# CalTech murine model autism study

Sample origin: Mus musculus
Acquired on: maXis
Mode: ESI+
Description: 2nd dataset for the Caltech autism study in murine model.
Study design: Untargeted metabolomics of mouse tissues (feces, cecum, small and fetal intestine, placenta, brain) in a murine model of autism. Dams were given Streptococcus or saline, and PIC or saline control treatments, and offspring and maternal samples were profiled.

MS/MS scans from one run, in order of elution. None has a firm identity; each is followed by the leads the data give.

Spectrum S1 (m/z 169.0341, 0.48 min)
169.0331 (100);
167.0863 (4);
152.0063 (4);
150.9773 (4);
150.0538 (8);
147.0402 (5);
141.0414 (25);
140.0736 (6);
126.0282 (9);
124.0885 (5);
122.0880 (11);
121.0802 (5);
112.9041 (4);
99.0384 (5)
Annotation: Ion formula C5H5N4O3+; adduct and structure open. This scan alone may not settle the call.

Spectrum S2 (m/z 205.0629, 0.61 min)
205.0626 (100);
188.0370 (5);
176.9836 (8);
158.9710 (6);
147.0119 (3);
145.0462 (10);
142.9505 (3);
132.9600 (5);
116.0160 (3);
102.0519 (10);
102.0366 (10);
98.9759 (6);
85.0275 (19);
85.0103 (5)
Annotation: Ion formula C7H13N2O3S+; adduct and structure open. This scan alone may not settle the call.

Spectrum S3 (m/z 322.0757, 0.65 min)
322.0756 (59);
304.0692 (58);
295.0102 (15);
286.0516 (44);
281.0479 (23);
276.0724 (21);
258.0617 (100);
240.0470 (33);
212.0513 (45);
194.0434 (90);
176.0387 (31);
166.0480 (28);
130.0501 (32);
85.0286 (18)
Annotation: Ion formula probably C11H16NO10+.

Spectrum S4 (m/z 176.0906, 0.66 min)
176.0902 (100) C7H14NO4+ precursor;
160.0728 (1);
159.0630 (7) C7H11O4+;
158.9943 (3);
131.0889 (1);
131.0514 (2);
131.0318 (3) C5H7O4+;
130.0848 (32) C6H12NO2+;
130.0485 (44) C5H8NO3+;
102.0543 (2);
98.9743 (2);
84.0435 (25) C4H6NO+
Annotation: Likely Poly(gamma-ethyl L-glutamate), CCOC(=O)CCC(N)C(=O)O (C7H13NO4, [M+H]+). Class: Carboxylic acids and derivatives. Confidence 0.75.
Ranked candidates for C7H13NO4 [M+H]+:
  Poly(gamma-ethyl L-glutamate), CCOC(=O)CCC(N)C(=O)O, p=0.75
  none of these, p=0.25

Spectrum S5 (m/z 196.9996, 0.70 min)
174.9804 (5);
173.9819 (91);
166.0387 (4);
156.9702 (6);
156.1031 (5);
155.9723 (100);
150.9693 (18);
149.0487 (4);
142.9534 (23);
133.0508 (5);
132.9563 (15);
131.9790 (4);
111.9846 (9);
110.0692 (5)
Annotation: Likely inorganic or metal-containing ion. Confidence 0.80.

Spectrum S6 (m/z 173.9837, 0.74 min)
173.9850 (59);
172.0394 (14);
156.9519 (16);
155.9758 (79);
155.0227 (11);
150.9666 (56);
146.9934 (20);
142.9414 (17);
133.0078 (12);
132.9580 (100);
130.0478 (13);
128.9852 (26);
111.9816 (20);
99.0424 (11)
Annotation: Likely inorganic or metal-containing ion. This scan alone may not settle the call. Confidence 0.78.

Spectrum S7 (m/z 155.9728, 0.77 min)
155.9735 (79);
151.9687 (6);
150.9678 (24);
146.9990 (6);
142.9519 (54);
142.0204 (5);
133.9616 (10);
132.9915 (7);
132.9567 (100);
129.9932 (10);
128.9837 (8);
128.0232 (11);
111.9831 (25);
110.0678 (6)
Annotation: Likely inorganic or metal-containing ion. Confidence 0.80.

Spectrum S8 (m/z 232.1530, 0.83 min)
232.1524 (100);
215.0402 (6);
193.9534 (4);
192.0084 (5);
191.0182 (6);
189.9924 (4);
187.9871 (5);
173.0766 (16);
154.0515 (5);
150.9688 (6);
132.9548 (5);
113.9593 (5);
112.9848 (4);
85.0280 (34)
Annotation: Ion formula C11H22NO4+; adduct and structure open.

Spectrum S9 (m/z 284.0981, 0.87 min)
284.0947 (11) C10H14N5O5+ precursor;
276.9943 (2);
265.0043 (2);
227.0033 (3);
212.9894 (2);
179.1014 (2);
154.0599 (2);
153.0570 (10);
152.0553 (100) C5H6N5O+;
151.9434 (3);
139.1057 (2);
135.0286 (7);
120.0830 (4)
Annotation: C10H14N5O5+; most likely C10H13N5O5 as [M+H]+. No structure assigned. This scan alone may not settle the call. Confidence 0.91.
Ranked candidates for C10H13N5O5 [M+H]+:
  Guanosine, Nc1nc2c(ncn2C2OC(CO)C(O)C2O)c(=O)[nH]1, p=0.09
  Nc1[nH]c(=O)nc2c1ncn2C1(O)C(O)COC1CO, p=0.03
  none of these, p=0.88

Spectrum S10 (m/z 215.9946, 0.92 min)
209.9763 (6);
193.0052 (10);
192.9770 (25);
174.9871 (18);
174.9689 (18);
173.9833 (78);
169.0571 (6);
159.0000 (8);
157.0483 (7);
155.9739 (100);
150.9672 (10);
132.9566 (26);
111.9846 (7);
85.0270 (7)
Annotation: Likely inorganic or metal-containing ion. Confidence 0.80.

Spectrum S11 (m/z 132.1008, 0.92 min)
132.1021 (100) C6H14NO2+ precursor;
116.9270 (18);
114.9497 (13);
104.0526 (7);
103.0526 (15);
90.0536 (5) C3H8NO2+;
86.0951 (87) C5H12N+
Annotation: Tentatively Leucine, CC(C)CC(N)C(=O)O or a related isomer (C6H13NO2, [M+H]+). Class: Carboxylic acids and derivatives. Confidence 0.57.
Ranked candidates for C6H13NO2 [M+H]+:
  Leucine, CC(C)CC(N)C(=O)O, p=0.57
  none of these, p=0.43

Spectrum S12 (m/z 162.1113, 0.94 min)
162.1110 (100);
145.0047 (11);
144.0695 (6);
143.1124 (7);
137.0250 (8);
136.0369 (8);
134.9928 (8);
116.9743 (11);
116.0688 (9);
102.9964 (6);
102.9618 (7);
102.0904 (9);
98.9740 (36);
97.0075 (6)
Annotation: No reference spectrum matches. No confident formula. Mass differences fit C2H6O to 116.0688, C2H4O2 to 102.0904. By mass alone: 116.0688 C5H10NO2+.

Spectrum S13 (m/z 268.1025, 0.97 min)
268.1024 (53) C10H14N5O4+ precursor;
138.0483 (5);
137.0445 (100) C5H5N4O+;
136.0605 (81) C5H6N5+ protonated adenine;
119.0341 (3)
Annotation: Likely Adenosine, Nc1ncnc2c1ncn2C1OC(CO)C(O)C1O (C10H13N5O4, [M+H]+). Class: Purine nucleosides. Confidence 0.81.
Ranked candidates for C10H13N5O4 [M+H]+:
  Adenosine, Nc1ncnc2c1ncn2C1OC(CO)C(O)C1O, p=0.81
  none of these, p=0.19

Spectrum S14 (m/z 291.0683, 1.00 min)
291.0668 (75) C10H12N4NaO5+ precursor;
250.9679 (11);
237.1086 (11);
234.9820 (15);
230.9359 (11);
207.0156 (25);
189.0063 (25);
166.0840 (13) C9H12NO2+;
160.0289 (13);
159.0271 (100);
158.9872 (14);
150.8951 (9);
147.0496 (10);
115.0115 (11)
Annotation: Likely Inosine, O=c1nc[nH]c2c1ncn2C1OC(CO)C(O)C1O (C10H12N4O5, [M+Na]+). Class: Purine nucleosides. This ion alone may not settle the call. Confidence 0.83.

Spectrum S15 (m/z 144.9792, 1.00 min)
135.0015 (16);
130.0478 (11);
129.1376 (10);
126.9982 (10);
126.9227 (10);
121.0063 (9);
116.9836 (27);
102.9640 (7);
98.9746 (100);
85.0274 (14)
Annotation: Likely inorganic or metal-containing ion. Confidence 0.80.

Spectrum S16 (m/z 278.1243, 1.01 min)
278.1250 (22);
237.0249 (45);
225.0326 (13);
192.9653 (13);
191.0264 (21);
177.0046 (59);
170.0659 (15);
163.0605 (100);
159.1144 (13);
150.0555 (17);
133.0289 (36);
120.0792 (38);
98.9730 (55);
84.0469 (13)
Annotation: [M+H]+ of C12H15N5O3; best candidate, uncertain: Queuine, Nc1nc2[nH]cc(CNC3C=CC(O)C3O)c2c(=O)[nH]1.

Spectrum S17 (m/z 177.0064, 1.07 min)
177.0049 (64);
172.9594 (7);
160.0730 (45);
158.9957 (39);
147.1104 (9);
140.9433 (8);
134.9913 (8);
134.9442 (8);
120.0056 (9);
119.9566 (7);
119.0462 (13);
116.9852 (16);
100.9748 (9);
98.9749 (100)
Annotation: Likely inorganic or metal-containing ion. This scan alone may not settle the call. Confidence 0.78.

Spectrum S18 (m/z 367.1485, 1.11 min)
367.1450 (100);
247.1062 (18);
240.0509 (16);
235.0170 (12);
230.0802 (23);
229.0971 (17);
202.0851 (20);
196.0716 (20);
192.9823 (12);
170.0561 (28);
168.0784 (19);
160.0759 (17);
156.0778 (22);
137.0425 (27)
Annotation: Ion formula probably C17H23N2O7+. This scan alone may not settle the call.

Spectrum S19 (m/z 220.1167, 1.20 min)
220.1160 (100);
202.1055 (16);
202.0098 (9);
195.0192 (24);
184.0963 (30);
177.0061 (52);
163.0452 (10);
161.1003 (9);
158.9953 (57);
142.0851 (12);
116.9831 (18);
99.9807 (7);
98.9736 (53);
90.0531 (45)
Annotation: Ion formula C9H18NO5+; adduct and structure open.

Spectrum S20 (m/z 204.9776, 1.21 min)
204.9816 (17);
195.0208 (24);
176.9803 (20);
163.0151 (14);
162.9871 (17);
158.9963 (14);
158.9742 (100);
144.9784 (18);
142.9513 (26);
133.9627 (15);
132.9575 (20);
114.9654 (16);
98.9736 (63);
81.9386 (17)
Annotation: Likely inorganic or metal-containing ion. This scan alone may not settle the call. Confidence 0.78.

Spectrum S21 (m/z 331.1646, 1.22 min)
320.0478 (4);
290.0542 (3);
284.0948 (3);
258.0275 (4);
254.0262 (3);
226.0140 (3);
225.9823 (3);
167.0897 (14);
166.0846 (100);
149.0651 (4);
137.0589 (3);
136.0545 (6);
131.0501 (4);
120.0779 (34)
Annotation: Possibly a dimer of the ion at 166.0846. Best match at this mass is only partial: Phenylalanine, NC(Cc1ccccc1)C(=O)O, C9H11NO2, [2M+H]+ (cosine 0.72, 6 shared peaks). No confident formula.

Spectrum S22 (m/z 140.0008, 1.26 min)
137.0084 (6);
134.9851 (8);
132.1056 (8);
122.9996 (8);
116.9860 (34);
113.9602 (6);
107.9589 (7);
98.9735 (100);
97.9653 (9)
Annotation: Likely inorganic or metal-containing ion. Confidence 0.80.

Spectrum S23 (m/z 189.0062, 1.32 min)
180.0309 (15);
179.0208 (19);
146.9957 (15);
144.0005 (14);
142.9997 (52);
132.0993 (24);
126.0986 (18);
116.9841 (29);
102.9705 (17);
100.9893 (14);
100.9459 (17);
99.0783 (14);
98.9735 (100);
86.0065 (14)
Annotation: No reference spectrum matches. No confident formula. Mass differences fit C2H2O to 146.9957, CH2O2 to 142.9997.

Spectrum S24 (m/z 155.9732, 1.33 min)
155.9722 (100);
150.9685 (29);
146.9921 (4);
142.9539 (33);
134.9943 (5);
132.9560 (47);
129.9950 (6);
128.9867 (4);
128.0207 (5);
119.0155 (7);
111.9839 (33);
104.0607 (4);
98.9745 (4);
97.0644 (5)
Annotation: Likely inorganic or metal-containing ion. Confidence 0.80.

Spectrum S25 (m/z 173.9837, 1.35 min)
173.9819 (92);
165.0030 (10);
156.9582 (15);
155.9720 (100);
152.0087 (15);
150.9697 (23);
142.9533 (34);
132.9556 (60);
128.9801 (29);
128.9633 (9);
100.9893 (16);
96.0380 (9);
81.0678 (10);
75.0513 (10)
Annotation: Likely inorganic or metal-containing ion. This scan alone may not settle the call. Confidence 0.73.

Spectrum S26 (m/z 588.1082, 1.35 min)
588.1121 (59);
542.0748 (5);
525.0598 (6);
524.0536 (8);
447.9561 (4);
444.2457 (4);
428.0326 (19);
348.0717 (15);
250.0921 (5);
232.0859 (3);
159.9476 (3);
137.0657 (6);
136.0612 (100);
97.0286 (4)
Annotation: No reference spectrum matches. No confident formula.

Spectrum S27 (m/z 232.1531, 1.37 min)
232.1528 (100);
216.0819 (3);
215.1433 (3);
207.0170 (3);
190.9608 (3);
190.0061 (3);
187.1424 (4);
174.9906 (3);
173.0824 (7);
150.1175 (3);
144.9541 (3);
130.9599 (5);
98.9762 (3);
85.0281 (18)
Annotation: Ion formula probably C11H22NO4+.

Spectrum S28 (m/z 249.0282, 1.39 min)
231.0089 (13);
225.0235 (10);
223.9991 (11);
222.9773 (10);
207.0173 (100) C4H7N4O4S+;
204.9884 (12) C5H5N2O5S+;
189.9887 (12);
189.0034 (51);
179.0094 (10);
143.0016 (12);
133.9781 (12);
126.0542 (10);
118.9995 (11);
116.9865 (21)
Annotation: Ion formula probably C6H9N4O5S+. Confidence 0.60.

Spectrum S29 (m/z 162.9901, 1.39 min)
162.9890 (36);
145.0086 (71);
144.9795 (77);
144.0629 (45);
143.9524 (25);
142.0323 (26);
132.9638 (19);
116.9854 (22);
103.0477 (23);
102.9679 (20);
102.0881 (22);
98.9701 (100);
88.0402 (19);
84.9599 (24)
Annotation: Likely inorganic or metal-containing ion. This scan alone may not settle the call. Confidence 0.75.
